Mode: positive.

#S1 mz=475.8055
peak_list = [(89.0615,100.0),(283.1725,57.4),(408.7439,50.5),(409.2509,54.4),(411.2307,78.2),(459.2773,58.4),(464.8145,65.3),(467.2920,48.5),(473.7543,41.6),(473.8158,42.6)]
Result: No formula scored well. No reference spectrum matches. Observed at 11.6 min.

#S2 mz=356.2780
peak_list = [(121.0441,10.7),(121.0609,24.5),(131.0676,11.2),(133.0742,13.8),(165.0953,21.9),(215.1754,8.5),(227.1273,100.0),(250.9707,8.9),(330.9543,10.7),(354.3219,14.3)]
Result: Best ion formula, uncertain: C20H38NO4+. (p = 0.68). Observed at 8.6 min.
Annotated peaks: 227.1273 = C12H19O4+

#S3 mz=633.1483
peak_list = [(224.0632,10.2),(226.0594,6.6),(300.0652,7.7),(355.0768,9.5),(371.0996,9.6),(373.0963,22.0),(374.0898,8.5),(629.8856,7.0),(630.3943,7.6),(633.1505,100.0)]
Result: No formula scored well. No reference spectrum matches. Observed at 11.2 min.

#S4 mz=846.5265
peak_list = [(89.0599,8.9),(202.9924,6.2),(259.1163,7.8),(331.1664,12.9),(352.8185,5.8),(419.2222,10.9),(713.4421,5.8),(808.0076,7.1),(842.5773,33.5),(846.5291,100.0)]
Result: Low-mass fragments fit 89.0599 C4H9O2+. Often a marker: 89.0599 (polyethylene glycol unit); isomers are possible. No formula scored well. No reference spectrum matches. Observed at 10.2 min.

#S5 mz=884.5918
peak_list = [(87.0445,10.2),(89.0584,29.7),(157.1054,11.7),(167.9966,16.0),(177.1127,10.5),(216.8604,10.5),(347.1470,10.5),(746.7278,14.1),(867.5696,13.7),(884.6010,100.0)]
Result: Low-mass fragments fit 89.0584 C4H9O2+, 87.0445 C4H7O2+. Often a marker: 89.0584 (polyethylene glycol unit); isomers are possible. No formula scored well. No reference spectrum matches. Observed at 6.8 min.

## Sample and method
Acquired on: maXis 4G
Study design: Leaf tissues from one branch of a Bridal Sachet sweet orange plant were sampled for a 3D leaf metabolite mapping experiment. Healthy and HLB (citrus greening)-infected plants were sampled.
Run type: blank
Dataset: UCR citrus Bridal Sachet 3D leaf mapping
